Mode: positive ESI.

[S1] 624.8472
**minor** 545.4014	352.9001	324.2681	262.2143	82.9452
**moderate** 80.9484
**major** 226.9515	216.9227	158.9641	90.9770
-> Reads as inorganic or metal-containing ion. Confidence 0.80. RT = 4700 s

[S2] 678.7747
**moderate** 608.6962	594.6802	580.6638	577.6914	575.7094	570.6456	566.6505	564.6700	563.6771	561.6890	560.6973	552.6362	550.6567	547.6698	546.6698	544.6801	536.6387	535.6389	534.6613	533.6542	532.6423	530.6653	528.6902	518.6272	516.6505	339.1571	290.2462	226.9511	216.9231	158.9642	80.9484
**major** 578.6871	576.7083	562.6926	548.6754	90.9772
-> Reads as inorganic or metal-containing ion. Confidence 0.80. RT = 4664 s

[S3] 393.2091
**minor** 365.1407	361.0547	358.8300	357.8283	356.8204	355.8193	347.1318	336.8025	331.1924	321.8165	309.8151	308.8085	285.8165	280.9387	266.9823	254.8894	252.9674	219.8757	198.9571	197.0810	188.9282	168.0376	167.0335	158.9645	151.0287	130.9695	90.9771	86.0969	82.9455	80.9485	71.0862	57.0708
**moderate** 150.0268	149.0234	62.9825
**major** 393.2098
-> Small ions: 149.0234 C8H5O3+, 71.0862 C5H11+. RT = 4668 s

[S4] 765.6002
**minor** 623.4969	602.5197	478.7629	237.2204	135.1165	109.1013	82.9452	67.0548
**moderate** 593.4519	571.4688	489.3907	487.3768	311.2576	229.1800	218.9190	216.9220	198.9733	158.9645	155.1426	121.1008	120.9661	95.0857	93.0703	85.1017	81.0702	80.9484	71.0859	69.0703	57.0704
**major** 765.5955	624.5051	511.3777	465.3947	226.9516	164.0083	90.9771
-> Best ion formula, uncertain: C47H82NaO6+. RT = 4690 s

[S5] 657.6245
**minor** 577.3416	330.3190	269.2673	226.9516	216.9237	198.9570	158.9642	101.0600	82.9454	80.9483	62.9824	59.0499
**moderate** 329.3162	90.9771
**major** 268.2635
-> Best ion formula, uncertain: C38H81N4O4+. Confidence 0.87. RT = 4655 s.
Structure candidates for C19H40N2O2 [2M+H]+, most likely first: N,N-dimethyl-3-(tetradecanoylamino)propan-1-amine oxide, CCCCCCCCCCCCCC(=O)NCCC[N+](C)(C)[O-]: 0.30; something else: 0.70

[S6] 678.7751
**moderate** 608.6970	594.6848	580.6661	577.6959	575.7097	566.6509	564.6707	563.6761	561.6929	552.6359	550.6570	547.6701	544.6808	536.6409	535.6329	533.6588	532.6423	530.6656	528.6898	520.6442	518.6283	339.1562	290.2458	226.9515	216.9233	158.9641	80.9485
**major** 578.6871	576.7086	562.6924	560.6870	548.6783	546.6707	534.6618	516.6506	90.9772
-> Reads as inorganic or metal-containing ion. Confidence 0.80. RT = 4712 s

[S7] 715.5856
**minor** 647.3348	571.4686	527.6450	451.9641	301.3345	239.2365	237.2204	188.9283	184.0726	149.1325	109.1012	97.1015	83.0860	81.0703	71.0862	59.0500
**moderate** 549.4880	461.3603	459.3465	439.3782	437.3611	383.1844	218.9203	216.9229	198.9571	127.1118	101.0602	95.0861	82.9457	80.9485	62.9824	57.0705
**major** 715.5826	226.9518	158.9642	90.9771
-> Small ions: 149.1325 C11H17+, 127.1118 C8H15O+, 109.1012 C8H13+, 101.0602 C5H9O2+, 97.1015 C7H13+, 95.0861 C7H11+, 83.0860 C6H11+, 81.0703 C6H9+, 71.0862 C5H11+, 57.0705 C4H9+. RT = 4718 s

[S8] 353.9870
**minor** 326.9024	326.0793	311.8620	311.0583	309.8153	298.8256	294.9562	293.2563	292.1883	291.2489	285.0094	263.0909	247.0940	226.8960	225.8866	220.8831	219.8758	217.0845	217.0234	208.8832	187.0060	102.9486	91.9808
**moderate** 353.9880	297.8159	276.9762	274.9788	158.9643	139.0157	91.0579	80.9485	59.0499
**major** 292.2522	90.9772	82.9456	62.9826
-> Reads as inorganic or metal-containing ion. Confidence 0.80. RT = 4672 s

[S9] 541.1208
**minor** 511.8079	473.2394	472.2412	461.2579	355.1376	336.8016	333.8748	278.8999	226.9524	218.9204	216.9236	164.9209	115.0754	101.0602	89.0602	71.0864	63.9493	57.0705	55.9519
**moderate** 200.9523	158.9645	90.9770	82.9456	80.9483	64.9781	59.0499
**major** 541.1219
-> Small ions: 115.0754 C6H11O2+, 101.0602 C5H9O2+, 89.0602 C4H9O2+, 57.0705 C4H9+. RT = 4733 s

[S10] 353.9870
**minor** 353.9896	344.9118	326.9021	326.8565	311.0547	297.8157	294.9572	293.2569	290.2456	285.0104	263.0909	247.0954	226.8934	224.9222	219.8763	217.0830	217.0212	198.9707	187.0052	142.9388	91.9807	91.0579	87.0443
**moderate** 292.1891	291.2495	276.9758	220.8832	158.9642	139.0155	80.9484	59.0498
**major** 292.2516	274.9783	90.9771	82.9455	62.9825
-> Reads as inorganic or metal-containing ion. Confidence 0.80. RT = 4701 s

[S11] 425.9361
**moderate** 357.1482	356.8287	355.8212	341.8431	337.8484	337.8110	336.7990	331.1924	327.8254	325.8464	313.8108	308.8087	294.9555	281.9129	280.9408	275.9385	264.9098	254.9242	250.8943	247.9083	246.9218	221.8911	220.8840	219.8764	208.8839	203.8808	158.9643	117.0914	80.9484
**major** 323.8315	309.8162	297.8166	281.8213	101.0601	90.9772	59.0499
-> Reads as inorganic or metal-containing ion. Confidence 0.80. RT = 4649 s

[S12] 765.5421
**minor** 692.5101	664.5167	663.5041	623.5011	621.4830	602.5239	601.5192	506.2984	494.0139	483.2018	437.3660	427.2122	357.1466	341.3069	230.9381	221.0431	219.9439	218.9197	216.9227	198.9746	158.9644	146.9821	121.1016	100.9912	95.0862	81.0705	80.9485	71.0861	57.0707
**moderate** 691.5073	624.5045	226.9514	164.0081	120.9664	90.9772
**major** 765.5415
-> Small ions: 95.0862 C7H11+, 81.0705 C6H9+, 71.0861 C5H11+. RT = 4663 s

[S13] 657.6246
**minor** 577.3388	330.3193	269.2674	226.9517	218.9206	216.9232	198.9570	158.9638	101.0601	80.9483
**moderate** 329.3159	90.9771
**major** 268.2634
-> Best ion formula, uncertain: C38H81N4O4+. Confidence 0.87. RT = 4715 s.
Structure candidates for C19H40N2O2 [2M+H]+, most likely first: N,N-dimethyl-3-(tetradecanoylamino)propan-1-amine oxide, CCCCCCCCCCCCCC(=O)NCCC[N+](C)(C)[O-]: 0.30; something else: 0.70

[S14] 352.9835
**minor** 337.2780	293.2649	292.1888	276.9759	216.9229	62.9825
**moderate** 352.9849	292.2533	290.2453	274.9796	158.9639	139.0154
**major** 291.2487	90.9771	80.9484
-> Reads as inorganic or metal-containing ion. Confidence 0.80. RT = 4726 s

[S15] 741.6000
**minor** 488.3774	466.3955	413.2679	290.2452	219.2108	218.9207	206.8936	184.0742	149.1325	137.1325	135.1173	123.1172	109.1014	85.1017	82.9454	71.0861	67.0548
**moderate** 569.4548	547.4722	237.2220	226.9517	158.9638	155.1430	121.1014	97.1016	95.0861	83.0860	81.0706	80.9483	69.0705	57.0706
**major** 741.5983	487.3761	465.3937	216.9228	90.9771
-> Small ions: 149.1325 C11H17+, 137.1325 C10H17+, 135.1173 C10H15+, 123.1172 C9H15+, 121.1014 C9H13+, 109.1014 C8H13+, 97.1016 C7H13+, 95.0861 C7H11+, 85.1017 C6H13+, 83.0860 C6H11+, 81.0706 C6H9+, 71.0861 C5H11+, 69.0705 C5H9+, 67.0548 C5H7+, 57.0706 C4H9+. RT = 4739 s

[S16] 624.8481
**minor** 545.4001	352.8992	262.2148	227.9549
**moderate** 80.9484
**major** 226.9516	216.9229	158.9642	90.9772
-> Reads as inorganic or metal-containing ion. Confidence 0.80. RT = 4672 s

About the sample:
Organism or sample type: Bathymodiolus gladius
Instrument: Q Exactive
Preparation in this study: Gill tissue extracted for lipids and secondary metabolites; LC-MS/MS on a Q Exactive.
Sample metadata: material: gill tissue
Dataset: Bathymodiolus comp
Accession: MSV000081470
